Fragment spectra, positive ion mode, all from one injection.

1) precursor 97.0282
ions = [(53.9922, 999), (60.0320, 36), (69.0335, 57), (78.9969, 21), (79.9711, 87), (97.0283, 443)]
Ion formula C5H5O2+; adduct and structure open. A better scan would help confirm this. RT 2.4 min.

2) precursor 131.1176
ions = [(60.0441, 20), (60.0558, 47), (70.9574, 22), (71.0599, 17), (71.9289, 21), (72.0443, 135, "C3H6NO+"), (72.0807, 467, "C4H10N+"), (72.9371, 60), (84.0443, 116), (85.0475, 410), (88.0754, 26), (89.9394, 18), (90.9475, 62), (107.9505, 24), (108.9582, 20), (114.0912, 999, "C6H12NO+"), (125.9608, 46), (131.1180, 557, "C6H15N2O+ (precursor)")]
Tentatively N-acetylputrescine, CC(=O)NCCCCN (C6H14N2O, [M+H]+). (p = 0.58). RT 2.4 min.
Candidates for C6H14N2O [M+H]+, with the chance of each: 58% N-acetylputrescine, CC(=O)NCCCCN; 42% other

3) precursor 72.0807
ions = [(53.0389, 15), (55.0545, 314, "C4H7+"), (56.0497, 19, "C3H6N+"), (57.0576, 132), (70.0651, 19), (72.0808, 999, "C4H10N+ (precursor)")]
C4H10N+; most likely C4H9N as [M+H]+. No structure assigned. (p = 0.91). RT 2.4 min.
Candidates, with the chance of each: 19% Pyrrolidine, C1CCNC1 as [M+H]+; 5% 1-amino-2-methylpropan-2-ol, CC(C)(O)CN as [M+H-H2O]+; 76% other

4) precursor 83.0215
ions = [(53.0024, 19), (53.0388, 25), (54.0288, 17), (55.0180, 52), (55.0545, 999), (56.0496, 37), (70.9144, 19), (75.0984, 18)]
Best ion formula, uncertain: CH4N2NaO+. RT 2.3 min.

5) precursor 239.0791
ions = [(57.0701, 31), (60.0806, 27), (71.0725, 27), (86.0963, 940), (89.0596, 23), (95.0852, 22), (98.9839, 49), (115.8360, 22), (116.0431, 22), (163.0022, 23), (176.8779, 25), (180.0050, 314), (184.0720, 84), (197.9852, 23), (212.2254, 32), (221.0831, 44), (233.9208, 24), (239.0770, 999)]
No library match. Formula: undetermined. Losses from the precursor: C3H9N to 180.0050. Low-mass fragments fit 86.0963 C5H12N+. RT 2.3 min.

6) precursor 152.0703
ions = [(58.0653, 50), (59.0732, 61), (61.0708, 19), (61.8854, 19), (67.8988, 19), (92.9002, 76), (95.0608, 24), (106.0650, 25, "C7H8N+"), (107.9600, 27), (110.0599, 518, "C6H8NO+"), (112.1160, 24), (116.9714, 27), (124.0759, 48, "C7H10NO+"), (133.9277, 26), (152.0706, 999, "C8H10NO2+ (precursor)")]
Tentatively Acetaminophen, CC(=O)Nc1ccc(O)cc1 (C8H9NO2, [M+H]+). (p = 0.70). RT 2.4 min.
Candidates for C8H9NO2 [M+H]+, with the chance of each: 70% Acetaminophen, CC(=O)Nc1ccc(O)cc1; 30% other

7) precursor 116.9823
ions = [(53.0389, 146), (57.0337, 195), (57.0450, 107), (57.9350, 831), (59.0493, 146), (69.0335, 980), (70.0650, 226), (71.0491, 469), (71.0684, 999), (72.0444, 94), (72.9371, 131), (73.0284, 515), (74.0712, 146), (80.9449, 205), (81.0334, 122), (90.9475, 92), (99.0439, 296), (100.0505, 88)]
Ion formula CH3ClN2NaO+; adduct and structure open. Another ion of the same compound would help confirm this. Much of the strong signal is not assigned to this ion. RT 2.2 min.

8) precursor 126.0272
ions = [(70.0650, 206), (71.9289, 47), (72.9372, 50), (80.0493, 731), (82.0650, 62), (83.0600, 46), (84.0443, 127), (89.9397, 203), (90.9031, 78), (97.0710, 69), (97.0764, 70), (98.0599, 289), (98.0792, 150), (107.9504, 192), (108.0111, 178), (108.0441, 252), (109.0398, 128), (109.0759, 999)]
Ion formula C2H5N3NaO2+; adduct and structure open. Another ion of the same compound would help confirm this. RT 2.2 min.

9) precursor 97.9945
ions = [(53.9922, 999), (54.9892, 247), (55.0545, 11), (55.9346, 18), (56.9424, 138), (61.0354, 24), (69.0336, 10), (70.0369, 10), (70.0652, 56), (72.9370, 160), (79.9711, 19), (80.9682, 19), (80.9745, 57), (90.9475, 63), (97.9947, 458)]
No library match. Formula: undetermined. Losses from the precursor: HNCO to 54.9892. RT 2.2 min.

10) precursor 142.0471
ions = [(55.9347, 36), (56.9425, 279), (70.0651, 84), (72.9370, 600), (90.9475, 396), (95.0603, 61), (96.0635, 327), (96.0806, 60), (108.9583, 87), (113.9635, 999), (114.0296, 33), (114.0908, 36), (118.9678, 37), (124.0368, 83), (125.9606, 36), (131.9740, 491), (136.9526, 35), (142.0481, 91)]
Reads as inorganic or metal-containing ion. (p = 0.80). RT 2.3 min.

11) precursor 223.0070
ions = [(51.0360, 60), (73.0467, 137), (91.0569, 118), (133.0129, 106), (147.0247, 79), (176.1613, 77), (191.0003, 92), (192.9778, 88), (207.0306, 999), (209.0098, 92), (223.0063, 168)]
Reads as siloxane background ion. (p = 0.95). RT 2.2 min.

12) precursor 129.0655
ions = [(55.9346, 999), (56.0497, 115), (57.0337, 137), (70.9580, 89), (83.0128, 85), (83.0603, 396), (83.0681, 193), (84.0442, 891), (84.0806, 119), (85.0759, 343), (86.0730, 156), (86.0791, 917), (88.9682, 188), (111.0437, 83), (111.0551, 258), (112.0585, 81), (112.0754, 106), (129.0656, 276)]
C5H9N2O2+; most likely C5H8N2O2 as [M+H]+. No structure assigned. RT 2.3 min.

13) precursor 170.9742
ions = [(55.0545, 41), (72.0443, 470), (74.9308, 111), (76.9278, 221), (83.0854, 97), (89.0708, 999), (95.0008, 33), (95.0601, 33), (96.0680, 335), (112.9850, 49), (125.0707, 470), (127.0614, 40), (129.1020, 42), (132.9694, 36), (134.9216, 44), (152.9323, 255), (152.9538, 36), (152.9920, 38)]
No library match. Formula: undetermined. RT 2.2 min.

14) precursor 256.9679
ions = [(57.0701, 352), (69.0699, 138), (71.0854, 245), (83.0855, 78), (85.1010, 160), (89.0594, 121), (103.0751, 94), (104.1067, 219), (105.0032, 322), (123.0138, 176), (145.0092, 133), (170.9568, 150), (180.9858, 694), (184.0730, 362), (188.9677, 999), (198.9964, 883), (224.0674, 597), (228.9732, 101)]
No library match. Formula: undetermined. Losses from the precursor: CO to 228.9732. RT 2.2 min.

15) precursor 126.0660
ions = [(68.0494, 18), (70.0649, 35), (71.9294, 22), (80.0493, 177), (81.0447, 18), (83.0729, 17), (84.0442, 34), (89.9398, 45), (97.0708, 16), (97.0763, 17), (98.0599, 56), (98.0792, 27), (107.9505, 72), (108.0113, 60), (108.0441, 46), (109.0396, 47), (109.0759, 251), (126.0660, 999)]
C5H8N3O+; most likely C5H7N3O as [M+H]+. No structure assigned. RT 2.2 min.

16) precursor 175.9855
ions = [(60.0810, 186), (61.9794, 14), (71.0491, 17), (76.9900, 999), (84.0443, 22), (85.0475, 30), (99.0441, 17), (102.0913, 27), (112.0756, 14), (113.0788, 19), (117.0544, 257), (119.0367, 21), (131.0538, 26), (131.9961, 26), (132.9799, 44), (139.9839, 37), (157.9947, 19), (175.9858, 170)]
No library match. Formula: undetermined. RT 2.4 min.

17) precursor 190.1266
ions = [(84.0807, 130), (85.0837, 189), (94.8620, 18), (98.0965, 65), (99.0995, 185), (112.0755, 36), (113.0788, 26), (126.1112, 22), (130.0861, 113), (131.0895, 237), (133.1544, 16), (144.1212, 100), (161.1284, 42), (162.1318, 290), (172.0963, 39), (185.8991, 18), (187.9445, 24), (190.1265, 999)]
Ion formula C8H17N2O3+; adduct and structure open. What was isolated is the M+1 isotope of that ion. RT 2.3 min.

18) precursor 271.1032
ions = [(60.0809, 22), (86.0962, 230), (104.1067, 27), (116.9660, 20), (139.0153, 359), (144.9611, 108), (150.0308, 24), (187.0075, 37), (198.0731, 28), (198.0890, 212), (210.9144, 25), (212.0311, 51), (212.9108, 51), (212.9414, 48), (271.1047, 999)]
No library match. Formula: undetermined. Losses from the precursor: C3H9N to 212.0311. Low-mass fragments fit 104.1067 C5H14NO+, 86.0962 C5H12N+, 60.0809 C3H10N+. Commonly read as 86.0962 (leucine or isoleucine immonium), though other structures fit. RT 2.2 min.

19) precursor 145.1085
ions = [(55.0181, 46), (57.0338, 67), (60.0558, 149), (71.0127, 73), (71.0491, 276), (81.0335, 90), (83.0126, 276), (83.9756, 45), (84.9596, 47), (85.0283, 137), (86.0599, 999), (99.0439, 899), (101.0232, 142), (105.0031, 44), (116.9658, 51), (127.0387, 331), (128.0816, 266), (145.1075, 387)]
Likely 4-guanidinobutanamide, NC(=O)CCCN=C(N)N (C5H12N4O, [M+H]+). RT 2.2 min.

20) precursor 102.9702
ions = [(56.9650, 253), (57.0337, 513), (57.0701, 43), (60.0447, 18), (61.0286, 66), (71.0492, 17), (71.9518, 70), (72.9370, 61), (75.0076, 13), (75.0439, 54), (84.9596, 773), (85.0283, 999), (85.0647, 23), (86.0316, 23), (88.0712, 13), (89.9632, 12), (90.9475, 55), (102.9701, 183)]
Reads as inorganic or metal-containing ion. (p = 0.80). RT 2.3 min.

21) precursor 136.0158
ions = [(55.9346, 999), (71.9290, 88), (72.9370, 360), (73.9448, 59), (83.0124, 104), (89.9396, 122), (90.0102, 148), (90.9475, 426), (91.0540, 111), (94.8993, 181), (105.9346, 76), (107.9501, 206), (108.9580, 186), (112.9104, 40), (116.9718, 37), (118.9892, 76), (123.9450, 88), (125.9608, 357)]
Reads as inorganic or metal-containing ion. (p = 0.80). RT 2.3 min.

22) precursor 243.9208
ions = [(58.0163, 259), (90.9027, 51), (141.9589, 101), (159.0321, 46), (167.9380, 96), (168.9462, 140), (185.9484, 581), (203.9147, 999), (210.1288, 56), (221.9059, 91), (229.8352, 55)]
Reads as inorganic or metal-containing ion. (p = 0.80). RT 2.3 min.

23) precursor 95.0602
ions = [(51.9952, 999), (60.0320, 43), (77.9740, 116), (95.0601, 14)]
Best ion formula, uncertain: C5H7N2+. May be an in-source fragment. Much of the strong signal is not assigned to this ion. RT 2.2 min.

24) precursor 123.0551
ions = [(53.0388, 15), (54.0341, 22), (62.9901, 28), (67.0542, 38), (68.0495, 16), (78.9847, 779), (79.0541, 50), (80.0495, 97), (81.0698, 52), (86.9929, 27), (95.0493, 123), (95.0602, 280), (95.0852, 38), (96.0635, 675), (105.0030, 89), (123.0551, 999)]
Ion formula C6H7N2O+; adduct and structure open. RT 2.3 min.

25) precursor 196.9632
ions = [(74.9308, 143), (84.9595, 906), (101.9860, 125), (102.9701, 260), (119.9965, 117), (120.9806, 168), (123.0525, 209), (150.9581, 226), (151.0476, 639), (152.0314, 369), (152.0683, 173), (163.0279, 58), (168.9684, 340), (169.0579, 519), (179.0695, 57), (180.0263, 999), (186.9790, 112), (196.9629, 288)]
Reads as inorganic or metal-containing ion. A better scan would help confirm this. (p = 0.78). RT 2.3 min.

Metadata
Species: Homo sapiens
Method: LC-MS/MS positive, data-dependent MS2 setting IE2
Material: plasma
Title: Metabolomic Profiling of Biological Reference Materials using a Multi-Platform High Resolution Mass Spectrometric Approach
Tags: Metabolomics, Biofluid
MassIVE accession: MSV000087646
